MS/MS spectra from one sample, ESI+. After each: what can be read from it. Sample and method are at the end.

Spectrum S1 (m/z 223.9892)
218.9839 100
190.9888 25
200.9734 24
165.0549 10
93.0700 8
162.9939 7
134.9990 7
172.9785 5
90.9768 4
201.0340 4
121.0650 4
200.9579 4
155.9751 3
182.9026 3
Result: Reads as metal adduct ion. (p = 0.58). It comes off at 0.6 min.

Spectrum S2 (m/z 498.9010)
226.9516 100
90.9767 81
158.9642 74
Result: Probably not a sample metabolite as such: salt cluster ion, C7H3O10F6Na6+. (p = 0.96). It comes off at 0.6 min.

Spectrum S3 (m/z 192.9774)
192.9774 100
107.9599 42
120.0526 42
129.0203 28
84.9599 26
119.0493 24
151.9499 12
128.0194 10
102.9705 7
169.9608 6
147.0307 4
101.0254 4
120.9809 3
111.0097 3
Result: Probably not a sample metabolite as such: calcium adduct ion, CaC3H4N3O3Na+. A better scan would help confirm this. (p = 0.74). It comes off at 0.6 min.

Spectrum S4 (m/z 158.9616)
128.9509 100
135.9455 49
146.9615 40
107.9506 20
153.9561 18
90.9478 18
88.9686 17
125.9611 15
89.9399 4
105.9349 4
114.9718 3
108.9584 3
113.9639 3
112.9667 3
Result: Reads as inorganic or metal-containing ion. (p = 0.80). It comes off at 0.5 min.

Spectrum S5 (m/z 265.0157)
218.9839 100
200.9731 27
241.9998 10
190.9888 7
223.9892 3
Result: Reads as metal adduct ion. (p = 0.66). It comes off at 0.6 min.

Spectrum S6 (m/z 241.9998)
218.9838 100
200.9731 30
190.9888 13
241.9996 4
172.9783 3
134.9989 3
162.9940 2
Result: Reads as inorganic or metal-containing ion. (p = 0.80). It comes off at 0.5 min.

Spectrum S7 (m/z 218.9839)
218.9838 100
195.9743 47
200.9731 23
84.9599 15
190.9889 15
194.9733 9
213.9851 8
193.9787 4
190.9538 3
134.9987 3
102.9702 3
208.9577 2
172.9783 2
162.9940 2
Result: Reads as inorganic or metal-containing ion. (p = 0.80). It comes off at 0.6 min.

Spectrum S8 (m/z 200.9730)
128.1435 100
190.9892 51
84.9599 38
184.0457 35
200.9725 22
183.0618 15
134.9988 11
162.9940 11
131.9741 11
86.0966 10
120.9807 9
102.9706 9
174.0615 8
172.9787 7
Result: Probably not a sample metabolite as such: calcium adduct ion, CaC8H3NO3+. (p = 0.51). It comes off at 0.6 min.

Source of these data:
Source given for the study: environmental samples
MS platform: Q Exactive
Study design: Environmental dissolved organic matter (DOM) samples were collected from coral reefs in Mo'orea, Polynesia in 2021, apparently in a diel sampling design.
Material: reef water dissolved organic matter
Setting: coral reef
Data set: Moorea2021 Diel PearlJam Recharge
